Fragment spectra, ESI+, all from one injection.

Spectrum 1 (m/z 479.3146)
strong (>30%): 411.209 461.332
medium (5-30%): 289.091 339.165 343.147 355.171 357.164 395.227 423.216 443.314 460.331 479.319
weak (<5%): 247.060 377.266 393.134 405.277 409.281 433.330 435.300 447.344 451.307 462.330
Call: Best ion formula, uncertain: C31H43O4+. A better scan would help confirm this. Some main peaks are unassigned, so the spectrum may be mixed. RT = 8.8 min

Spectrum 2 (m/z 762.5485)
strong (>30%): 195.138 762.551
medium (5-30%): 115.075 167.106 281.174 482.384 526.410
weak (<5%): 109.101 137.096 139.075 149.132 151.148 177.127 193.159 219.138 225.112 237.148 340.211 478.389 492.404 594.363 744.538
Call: Small ions: 167.106 C10H15O2+, 137.096 C9H13O+, 115.075 C6H11O2+. RT = 10.3 min

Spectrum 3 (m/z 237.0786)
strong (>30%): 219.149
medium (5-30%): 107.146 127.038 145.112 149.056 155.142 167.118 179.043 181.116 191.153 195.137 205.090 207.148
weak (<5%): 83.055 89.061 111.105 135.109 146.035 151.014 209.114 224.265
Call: Not annotated. RT = 10.4 min

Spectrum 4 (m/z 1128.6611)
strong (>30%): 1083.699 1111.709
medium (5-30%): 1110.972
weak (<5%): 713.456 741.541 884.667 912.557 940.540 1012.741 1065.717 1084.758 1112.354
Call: Composition C54H94N7O18+; not identified further. A better scan would help confirm this. Some main peaks are unassigned, so the spectrum may be mixed. RT = 10.4 min

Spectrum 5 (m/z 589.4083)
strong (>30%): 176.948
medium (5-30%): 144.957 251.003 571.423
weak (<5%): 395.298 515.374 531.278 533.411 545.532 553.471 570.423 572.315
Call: Tentative formulas, best first: C30H64NaO5P2+ (44% of fragment height). RT = 10.5 min

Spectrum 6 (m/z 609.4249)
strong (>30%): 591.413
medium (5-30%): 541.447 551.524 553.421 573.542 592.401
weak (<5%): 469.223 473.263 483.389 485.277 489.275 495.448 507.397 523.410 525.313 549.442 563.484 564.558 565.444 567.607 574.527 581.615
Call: Best ion formula, uncertain: C37H57N2O5+. RT = 10.7 min.
Assigned peaks: 591.413: C37H55N2O4+ (H2O lost)

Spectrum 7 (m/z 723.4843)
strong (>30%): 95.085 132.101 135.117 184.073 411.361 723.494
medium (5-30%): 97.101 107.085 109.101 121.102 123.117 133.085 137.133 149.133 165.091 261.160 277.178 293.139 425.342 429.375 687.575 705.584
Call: Small ions: 149.133 C11H17+, 137.133 C10H17+, 135.117 C10H15+, 133.085 C6H13O3+, 132.101 C6H14NO2+, 123.117 C9H15+, 109.101 C8H13+, 107.085 C8H11+, 97.101 C7H13+, 95.085 C7H11+. RT = 15.3 min

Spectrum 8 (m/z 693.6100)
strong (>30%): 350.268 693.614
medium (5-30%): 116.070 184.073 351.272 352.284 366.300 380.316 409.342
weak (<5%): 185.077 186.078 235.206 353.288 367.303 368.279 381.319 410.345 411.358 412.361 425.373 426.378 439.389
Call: Small ions: 116.070 C5H10NO2+. Tentative formulas, best first: C42H81N2O5+ (69% of fragment height). RT = 19.4 min

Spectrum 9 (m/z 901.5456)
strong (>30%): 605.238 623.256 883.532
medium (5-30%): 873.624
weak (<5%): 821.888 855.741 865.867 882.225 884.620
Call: Best ion formula, uncertain: C55H73N4O7+. Likely class: Tetrapyrroles and derivatives. RT = 21.4 min.
Assigned peaks: 605.238: C35H33N4O6+; 883.532: C55H71N4O6+ (H2O lost)
Candidates for C55H72N4O7 [M+H]+, with the chance of each: 0.18 C=Cc1c(C)c2cc3nc(c4c5[nH]c(cc6nc(cc1[nH]2)C(C=O)=C6CC)c(C)c5C(=O)C4(O)C(=O)OC)C(CCC(=O)OCC=C(C)CCCC(C)CCCC(C)CCCC(C)C)C3C; 0.82 other

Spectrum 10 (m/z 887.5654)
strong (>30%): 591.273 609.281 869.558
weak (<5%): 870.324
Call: Best ion formula, uncertain: C55H75N4O6+. Likely class: Tetrapyrroles and derivatives. RT = 24.0 min.
Assigned peaks: 591.273: C38H39O6+; 609.281: C36H39N3O6+•; 869.558: C55H73N4O5+ (H2O lost)
Candidates for C55H74N4O6 [M+H]+, with the chance of each: 0.12 C=CC1=C(C)c2cc3[nH]c(c4c5[nH]c(cc6nc(cc1n2)C(CO)=C6CC)c(C)c5C(O)=C4C(=O)OC)C(CCC(=O)OCC=C(C)CCCC(C)CCCC(C)CCCC(C)C)C3C; 0.05 C=Cc1c(=CO)c2cc3nc(c4c5nc(cc6[nH]c(cc1[nH]2)c(C)c6CC)=C(C)C5=C(O)C4C(=O)OC)C(CCC(=O)OCC=C(C)CCCC(C)CCCC(C)CCCC(C)C)C3C; 0.83 other

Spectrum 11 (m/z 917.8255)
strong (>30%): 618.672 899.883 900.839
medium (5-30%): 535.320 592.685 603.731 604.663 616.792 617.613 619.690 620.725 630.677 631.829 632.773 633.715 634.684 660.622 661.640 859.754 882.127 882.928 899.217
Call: Best ion formula, uncertain: C57H109N2O6+. Another ion of the same compound would help confirm this. RT = 28.4 min

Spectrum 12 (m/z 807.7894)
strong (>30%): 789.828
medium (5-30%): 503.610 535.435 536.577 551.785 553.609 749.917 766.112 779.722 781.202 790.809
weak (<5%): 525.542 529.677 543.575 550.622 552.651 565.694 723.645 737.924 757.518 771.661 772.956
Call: Best ion formula, uncertain: C51H103N2O4+. Another ion of the same compound would help confirm this. RT = 29.0 min

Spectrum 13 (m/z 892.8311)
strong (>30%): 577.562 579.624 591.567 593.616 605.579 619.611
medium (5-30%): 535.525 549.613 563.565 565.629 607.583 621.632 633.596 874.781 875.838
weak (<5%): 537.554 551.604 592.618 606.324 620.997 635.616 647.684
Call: Best ion formula, uncertain: C56H110NO6+. RT = 29.3 min

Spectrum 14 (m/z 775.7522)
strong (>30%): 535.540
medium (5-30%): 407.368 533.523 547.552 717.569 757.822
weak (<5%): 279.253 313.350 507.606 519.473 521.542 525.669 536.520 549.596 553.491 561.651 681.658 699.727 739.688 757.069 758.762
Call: Best ion formula, uncertain: C51H99O4+. Another ion of the same compound would help confirm this. RT = 29.3 min

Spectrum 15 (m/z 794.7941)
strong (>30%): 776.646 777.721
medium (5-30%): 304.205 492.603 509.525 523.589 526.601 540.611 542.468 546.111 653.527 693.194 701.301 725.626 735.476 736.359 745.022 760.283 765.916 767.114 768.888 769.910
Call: Best ion formula, uncertain: C51H104NO4+. Another ion of the same compound would help confirm this. RT = 29.8 min

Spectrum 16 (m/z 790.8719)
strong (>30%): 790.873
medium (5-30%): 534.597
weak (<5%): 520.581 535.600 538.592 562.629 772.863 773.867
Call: [M+H]+ of C54H111NO; a weak lead is N,N-dioctadecyloctadecan-1-amine oxide, CCCCCCCCCCCCCCCCCC[N+]([O-])(CCCCCCCCCCCCCCCCCC)CCCCCCCCCCCCCCCCCC or something close to it. RT = 30.0 min.
Assigned peaks: 520.581: C36H74N+; 534.597: C37H76N+; 538.592: C36H76NO+; 562.629: C39H80N+; 772.863: C54H110N+ (H2O lost); 790.873: C54H112NO+ precursor
Candidates for C54H111NO [M+H]+, with the chance of each: 0.60 N,N-dioctadecyloctadecan-1-amine oxide, CCCCCCCCCCCCCCCCCC[N+]([O-])(CCCCCCCCCCCCCCCCCC)CCCCCCCCCCCCCCCCCC; 0.40 other

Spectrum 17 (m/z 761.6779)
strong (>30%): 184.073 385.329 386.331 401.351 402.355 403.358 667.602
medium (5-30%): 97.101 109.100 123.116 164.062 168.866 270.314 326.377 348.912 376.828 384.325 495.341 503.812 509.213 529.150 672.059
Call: Small ions: 123.116 C9H15+, 97.101 C7H13+. RT = 33.9 min

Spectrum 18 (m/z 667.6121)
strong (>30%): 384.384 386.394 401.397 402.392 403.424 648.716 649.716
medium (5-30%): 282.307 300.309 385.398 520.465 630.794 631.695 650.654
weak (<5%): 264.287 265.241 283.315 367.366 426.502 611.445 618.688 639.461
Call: Best ion formula, uncertain: C44H79N2O2+. A better scan would help confirm this. RT = 33.9 min

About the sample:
Source given for the study: soil microbial community
Acquired on: LTQ Orbitrap Velos Pro
Study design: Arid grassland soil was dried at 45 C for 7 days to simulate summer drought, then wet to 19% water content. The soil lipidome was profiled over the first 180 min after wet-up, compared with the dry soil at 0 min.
Method: LC-MS/MS positive mode, reversed-phase lipidomics
Material: arid grassland soil
Treatment: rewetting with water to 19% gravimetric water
Time: 10 min after wet-up
Study: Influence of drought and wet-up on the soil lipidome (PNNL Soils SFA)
